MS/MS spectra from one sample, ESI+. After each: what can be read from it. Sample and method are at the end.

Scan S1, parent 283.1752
89.0596:100[C4H9O2+] 137.1574:38 172.0849:35
ID: Tentatively Hexaethylene glycol, OCCOCCOCCOCCOCCOCCO or a related isomer (C12H26O7, [M+H]+). Estimated probability 0.53. RT = 277 s.
Structure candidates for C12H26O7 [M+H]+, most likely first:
  48% Hexaethylene glycol, OCCOCCOCCOCCOCCOCCO
  52% not listed

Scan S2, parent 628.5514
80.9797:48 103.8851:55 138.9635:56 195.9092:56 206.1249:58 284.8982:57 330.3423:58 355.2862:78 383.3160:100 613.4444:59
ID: Ion C37H74NO6+, likely [M+NH4]+ of C37H70O6; structure open. Some main peaks are unassigned, so the spectrum may be mixed. RT = 220 s

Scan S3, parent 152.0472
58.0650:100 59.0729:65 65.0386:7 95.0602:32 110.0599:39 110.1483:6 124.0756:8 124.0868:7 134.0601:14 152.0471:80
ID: Fragments with one fitting formula: 58.0650 C3H8N+. RT = 368 s

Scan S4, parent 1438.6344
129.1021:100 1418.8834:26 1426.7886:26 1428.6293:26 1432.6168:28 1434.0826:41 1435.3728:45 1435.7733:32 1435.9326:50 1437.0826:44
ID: Fragments with one fitting formula: 129.1021 C6H13N2O+. RT = 473 s

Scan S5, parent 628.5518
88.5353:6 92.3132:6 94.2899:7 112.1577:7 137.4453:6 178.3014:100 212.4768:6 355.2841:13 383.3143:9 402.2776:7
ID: Composition C37H74NO6+; not identified further. Some main peaks are unassigned, so the spectrum may be mixed. RT = 421 s

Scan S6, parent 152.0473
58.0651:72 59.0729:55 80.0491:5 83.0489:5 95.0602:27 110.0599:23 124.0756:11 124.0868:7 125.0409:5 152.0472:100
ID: Fragments with one fitting formula: 83.0489 C5H7O+, 58.0651 C3H8N+. RT = 407 s

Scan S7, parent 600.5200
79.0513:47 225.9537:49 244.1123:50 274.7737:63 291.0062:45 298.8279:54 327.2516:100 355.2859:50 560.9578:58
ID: Best ion formula, uncertain: C35H70NO6+. Some main peaks are unassigned, so the spectrum may be mixed. RT = 281 s

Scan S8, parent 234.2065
56.0496:8[C3H6N+] 57.0700:6[C4H9+] 58.0652:4[C3H8N+] 71.0857:3[C5H11+] 74.0602:6[C3H8NO+] 88.0758:21[C4H10NO+] 118.0864:4[C5H12NO2+] 122.0813:7[C4H12NO3+] 186.1856:48[C11H24NO+ (CH4O2 lost)] 234.2067:100[C12H28NO3+ (precursor)]
ID: Tentatively N,N-bis(2-hydroxyethyl)octan-1-amine oxide, CCCCCCCC[N+]([O-])(CCO)CCO (C12H27NO3, [M+H]+). Likely class: Organonitrogen compounds. Estimated probability 0.53. RT = 427 s.
Structure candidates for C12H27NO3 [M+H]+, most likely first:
  53% N,N-bis(2-hydroxyethyl)octan-1-amine oxide, CCCCCCCC[N+]([O-])(CCO)CCO
  3% CCCCC(CC)C[N+]([O-])(CCO)CCO (in silico)
  44% not listed

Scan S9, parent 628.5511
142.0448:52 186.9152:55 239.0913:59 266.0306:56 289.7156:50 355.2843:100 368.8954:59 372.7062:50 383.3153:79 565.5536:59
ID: Best ion formula, uncertain: C37H74NO6+. RT = 294 s

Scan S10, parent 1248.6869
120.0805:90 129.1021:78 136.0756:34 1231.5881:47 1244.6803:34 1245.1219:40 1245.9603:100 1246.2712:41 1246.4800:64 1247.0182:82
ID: Fragments with one fitting formula: 136.0756 C8H10NO+, 129.1021 C6H13N2O+, 120.0805 C8H10N+. Often a marker: 136.0756 (tyrosine immonium), 120.0805 (phenylalanine immonium); isomers are possible. RT = 474 s

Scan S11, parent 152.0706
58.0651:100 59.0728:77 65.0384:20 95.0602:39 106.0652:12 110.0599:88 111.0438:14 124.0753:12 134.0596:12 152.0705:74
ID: Composition C8H10NO2+; not identified further. RT = 246 s

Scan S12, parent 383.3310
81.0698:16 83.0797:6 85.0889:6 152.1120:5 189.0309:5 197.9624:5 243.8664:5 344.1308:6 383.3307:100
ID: Best ion formula, uncertain: C27H43O+. This scan alone may not settle the call. RT = 386 s

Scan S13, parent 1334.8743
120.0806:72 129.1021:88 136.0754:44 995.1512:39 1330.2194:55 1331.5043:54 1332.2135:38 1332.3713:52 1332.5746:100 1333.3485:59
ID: Fragments with one fitting formula: 136.0754 C8H10NO+, 129.1021 C6H13N2O+, 120.0806 C8H10N+. Often a marker: 136.0754 (tyrosine immonium), 120.0806 (phenylalanine immonium); isomers are possible. RT = 470 s

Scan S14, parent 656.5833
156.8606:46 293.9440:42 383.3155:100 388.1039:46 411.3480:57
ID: Ion C39H78NO6+, likely [M+NH4]+ of C39H74O6; structure open. RT = 333 s

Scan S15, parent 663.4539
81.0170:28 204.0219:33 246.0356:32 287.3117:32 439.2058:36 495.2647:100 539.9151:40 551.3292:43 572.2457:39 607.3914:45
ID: Likely Tris(2,4-di-tert-butylphenyl)phosphate, CC(C)(C)c1ccc(OP(=O)(Oc2ccc(C(C)(C)C)cc2C(C)(C)C)Oc2ccc(C(C)(C)C)cc2C(C)(C)C)c(C(C)(C)C)c1 or a close isomer (C42H63O4P, [M+H]+). RT = 436 s

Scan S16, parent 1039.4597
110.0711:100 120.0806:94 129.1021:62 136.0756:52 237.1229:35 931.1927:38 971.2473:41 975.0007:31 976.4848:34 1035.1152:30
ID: Fragments with one fitting formula: 136.0756 C8H10NO+, 129.1021 C6H13N2O+, 120.0806 C8H10N+, 110.0711 C5H8N3+. Often a marker: 136.0756 (tyrosine immonium), 120.0806 (phenylalanine immonium), 110.0711 (histidine immonium); isomers are possible. RT = 460 s

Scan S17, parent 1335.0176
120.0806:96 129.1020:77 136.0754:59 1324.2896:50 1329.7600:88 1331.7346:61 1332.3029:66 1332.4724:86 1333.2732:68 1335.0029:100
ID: Fragments with one fitting formula: 136.0754 C8H10NO+, 129.1020 C6H13N2O+, 120.0806 C8H10N+. Often a marker: 136.0754 (tyrosine immonium), 120.0806 (phenylalanine immonium); isomers are possible. RT = 469 s

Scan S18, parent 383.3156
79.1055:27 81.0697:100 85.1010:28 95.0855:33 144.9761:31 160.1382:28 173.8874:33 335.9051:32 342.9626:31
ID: Best ion formula, uncertain: C23H43O4+. RT = 248 s

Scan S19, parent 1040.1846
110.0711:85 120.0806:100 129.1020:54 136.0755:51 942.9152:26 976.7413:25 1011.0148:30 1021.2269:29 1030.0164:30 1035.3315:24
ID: Fragments with one fitting formula: 136.0755 C8H10NO+, 129.1020 C6H13N2O+, 120.0806 C8H10N+, 110.0711 C5H8N3+. Often a marker: 136.0755 (tyrosine immonium), 120.0806 (phenylalanine immonium), 110.0711 (histidine immonium); isomers are possible. RT = 465 s

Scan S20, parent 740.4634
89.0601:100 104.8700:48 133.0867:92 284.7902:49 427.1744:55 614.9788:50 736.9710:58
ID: Likely HO-PEG16-OH, OCCOCCOCCOCCOCCOCCOCCOCCOCCOCCOCCOCCOCCOCCOCCOCCO (C32H66O17, [M+NH4]+). RT = 392 s

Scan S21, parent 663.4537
162.0857:35 327.0778:50[C18H16O4P+] 485.2891:43 495.2655:100[C30H40O4P+] 551.3278:40[C34H48O4P+] 607.3913:82[C38H56O4P+ (C4H8 lost)] 663.4520:46[C42H64O4P+ (precursor)]
ID: Likely Tris(2,4-di-tert-butylphenyl)phosphate, CC(C)(C)c1ccc(OP(=O)(Oc2ccc(C(C)(C)C)cc2C(C)(C)C)Oc2ccc(C(C)(C)C)cc2C(C)(C)C)c(C(C)(C)C)c1 or a close isomer (C42H63O4P, [M+H]+). Likely class: Organic phosphoric acids and derivatives. Estimated probability 0.88. RT = 229 s.
Structure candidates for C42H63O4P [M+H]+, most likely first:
  44% Tris(2,4-di-tert-butylphenyl)phosphate, CC(C)(C)c1ccc(OP(=O)(Oc2ccc(C(C)(C)C)cc2C(C)(C)C)Oc2ccc(C(C)(C)C)cc2C(C)(C)C)c(C(C)(C)C)c1
  56% not listed

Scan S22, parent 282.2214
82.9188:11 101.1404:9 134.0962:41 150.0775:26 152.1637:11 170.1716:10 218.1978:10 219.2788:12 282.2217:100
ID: Fragments with one fitting formula: 134.0962 C9H12N+. RT = 317 s

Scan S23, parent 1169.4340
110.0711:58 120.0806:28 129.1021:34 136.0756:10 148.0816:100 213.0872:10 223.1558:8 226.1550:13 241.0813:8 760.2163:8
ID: Fragments with one fitting formula: 136.0756 C8H10NO+, 129.1021 C6H13N2O+, 120.0806 C8H10N+, 110.0711 C5H8N3+. Often a marker: 120.0806 (phenylalanine immonium), 110.0711 (histidine immonium); isomers are possible. RT = 468 s

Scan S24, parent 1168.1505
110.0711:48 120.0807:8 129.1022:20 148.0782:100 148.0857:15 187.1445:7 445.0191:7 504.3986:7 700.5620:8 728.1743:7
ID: Fragments with one fitting formula: 129.1022 C6H13N2O+, 120.0807 C8H10N+, 110.0711 C5H8N3+. Often a marker: 110.0711 (histidine immonium); isomers are possible. RT = 468 s

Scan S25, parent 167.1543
54.0338:10[C3H4N+] 81.0446:52[C4H5N2+ (C6H14 lost)] 111.0916:13[C6H11N2+ (C4H8 lost)] 122.0712:29 123.0913:9[C7H11N2+ (C3H8 lost)] 139.0977:27 144.0320:7 151.1228:20[C9H15N2+ (CH4 lost)] 152.1312:8 167.1541:100[C10H19N2+ (precursor)]
ID: Best ion formula, uncertain: C10H19N2+. Estimated probability 0.81. RT = 359 s

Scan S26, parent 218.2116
57.0698:6[C4H9+] 70.0650:8[C4H8N+] 71.0854:2[C5H11+] 88.0756:13[C4H10NO+] 102.0913:3[C5H12NO+] 106.0861:7[C4H12NO2+] 174.1855:1[C10H24NO+ (C2H4O lost)] 200.2010:8[C12H26NO+ (H2O lost)] 218.2117:100[C12H28NO2+ (precursor)]
ID: Tentatively 2-[2-hydroxyethyl(octyl)amino]ethanol, CCCCCCCCN(CCO)CCO (C12H27NO2, [M+H]+). Estimated probability 0.60. RT = 450 s.
Structure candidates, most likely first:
  60% 2-[2-hydroxyethyl(octyl)amino]ethanol, CCCCCCCCN(CCO)CCO as [M+H]+
  7% Dodecanoic acid, CCCCCCCCCCCC(=O)O as [M+NH4]+
  33% not listed

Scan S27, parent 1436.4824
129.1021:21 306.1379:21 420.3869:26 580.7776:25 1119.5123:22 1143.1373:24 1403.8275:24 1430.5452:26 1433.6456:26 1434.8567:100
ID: Fragments with one fitting formula: 129.1021 C6H13N2O+. RT = 473 s

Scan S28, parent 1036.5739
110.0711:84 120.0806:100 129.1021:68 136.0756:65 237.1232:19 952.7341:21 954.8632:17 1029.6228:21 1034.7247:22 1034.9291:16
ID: Fragments with one fitting formula: 136.0756 C8H10NO+, 129.1021 C6H13N2O+, 120.0806 C8H10N+, 110.0711 C5H8N3+. Often a marker: 136.0756 (tyrosine immonium), 120.0806 (phenylalanine immonium), 110.0711 (histidine immonium); isomers are possible. RT = 456 s

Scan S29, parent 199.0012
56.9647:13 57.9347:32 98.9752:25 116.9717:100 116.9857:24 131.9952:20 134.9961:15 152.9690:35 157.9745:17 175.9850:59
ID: Likely inorganic or metal-containing ion. Estimated probability 0.80. RT = 352 s

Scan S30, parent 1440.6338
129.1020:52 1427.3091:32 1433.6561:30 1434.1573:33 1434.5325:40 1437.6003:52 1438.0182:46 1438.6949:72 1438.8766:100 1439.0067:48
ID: Fragments with one fitting formula: 129.1020 C6H13N2O+. RT = 469 s

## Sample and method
Instrument: Orbitrap Fusion Lumos
This injection: method: C18 reverse phase, positive ESI, Orbitrap Fusion Lumos; run type: blank
Data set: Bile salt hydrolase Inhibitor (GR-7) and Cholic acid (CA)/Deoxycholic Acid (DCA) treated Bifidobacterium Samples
Keywords: Bifidobacterium, Bile Acids, GR-7
